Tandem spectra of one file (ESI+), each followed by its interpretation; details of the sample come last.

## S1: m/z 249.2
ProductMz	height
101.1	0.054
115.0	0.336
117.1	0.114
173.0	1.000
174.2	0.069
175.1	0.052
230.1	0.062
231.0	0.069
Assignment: Best ion formula, uncertain: C13H29O4+. This spectrum alone may not be enough to confirm it. RT = 6.3 min CE 35.

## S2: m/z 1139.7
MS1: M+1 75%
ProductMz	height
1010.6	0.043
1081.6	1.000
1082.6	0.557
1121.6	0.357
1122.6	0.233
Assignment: Best ion formula, uncertain: C60H92KN8O11+. This ion alone may not settle the call. RT = 9.2 min CE 35.

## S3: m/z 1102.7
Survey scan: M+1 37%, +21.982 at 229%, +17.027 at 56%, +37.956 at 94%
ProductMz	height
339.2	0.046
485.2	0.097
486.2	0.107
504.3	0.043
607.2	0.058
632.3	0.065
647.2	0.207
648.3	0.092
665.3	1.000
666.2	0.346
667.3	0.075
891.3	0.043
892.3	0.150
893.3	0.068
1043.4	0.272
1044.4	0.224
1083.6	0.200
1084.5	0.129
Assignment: Tentatively Aureobasidin A, CCC(C)C1NC(=O)C2CCCN2C(=O)C(Cc2ccccc2)N(C)C(=O)C(Cc2ccccc2)NC(=O)C(C(C)C)N(C)C(=O)C(C(C)CC)OC(=O)C(C(C)(C)O)N(C)C(=O)C(CC(C)C)NC(=O)C(C(C)C)N(C)C1=O or a related isomer (C60H92N8O11, [M+H]+). What was isolated is the M+1 isotope of that ion. RT = 9.2 min CE 35.

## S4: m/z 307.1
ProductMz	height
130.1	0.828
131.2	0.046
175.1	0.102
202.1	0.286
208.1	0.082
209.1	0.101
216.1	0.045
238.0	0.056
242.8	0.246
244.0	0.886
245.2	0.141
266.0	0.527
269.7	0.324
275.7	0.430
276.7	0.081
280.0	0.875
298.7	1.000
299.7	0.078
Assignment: Reads as multiply charged ion. This ion alone may not settle the call. RT = 11.3 min CE 35.

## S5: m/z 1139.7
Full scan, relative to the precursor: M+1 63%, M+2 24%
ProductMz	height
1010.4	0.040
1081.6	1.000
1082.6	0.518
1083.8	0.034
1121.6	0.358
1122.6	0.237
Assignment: Best ion formula, uncertain: C60H92KN8O11+. This ion alone may not settle the call. RT = 12.0 min CE 35.

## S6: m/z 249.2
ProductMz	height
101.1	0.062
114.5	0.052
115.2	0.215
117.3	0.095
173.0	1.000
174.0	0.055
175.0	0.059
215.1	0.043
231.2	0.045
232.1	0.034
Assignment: Best ion formula, uncertain: C13H29O4+. This spectrum alone may not be enough to confirm it. RT = 13.1 min CE 35.

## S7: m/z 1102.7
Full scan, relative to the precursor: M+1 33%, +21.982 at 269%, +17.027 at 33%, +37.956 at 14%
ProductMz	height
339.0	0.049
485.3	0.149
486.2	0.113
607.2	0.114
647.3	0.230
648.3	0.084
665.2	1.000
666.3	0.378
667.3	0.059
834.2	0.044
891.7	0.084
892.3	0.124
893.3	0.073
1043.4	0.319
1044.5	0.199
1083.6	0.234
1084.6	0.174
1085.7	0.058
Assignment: Tentatively Aureobasidin A, CCC(C)C1NC(=O)C2CCCN2C(=O)C(Cc2ccccc2)N(C)C(=O)C(Cc2ccccc2)NC(=O)C(C(C)C)N(C)C(=O)C(C(C)CC)OC(=O)C(C(C)(C)O)N(C)C(=O)C(CC(C)C)NC(=O)C(C(C)C)N(C)C1=O or a related isomer (C60H92N8O11, [M+H]+). What was isolated is the M+1 isotope of that ion. RT = 14.4 min CE 35.

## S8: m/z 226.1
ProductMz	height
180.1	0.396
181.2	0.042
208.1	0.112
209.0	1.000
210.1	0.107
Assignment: Best ion formula, uncertain: C10H12NO5+. This spectrum alone may not be enough to confirm it. The spectrum may be mixed. RT = 15.7 min CE 35.

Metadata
Listed for the study as a whole: Arabidopsis thaliana, blank sample
Instrument: LTQ-FT (Thermo Fisher Scientific)
Run details: genotype: wild-type; tissue: leaf; ecotype: Col-0; organism: Arabidopsis thaliana
Dataset: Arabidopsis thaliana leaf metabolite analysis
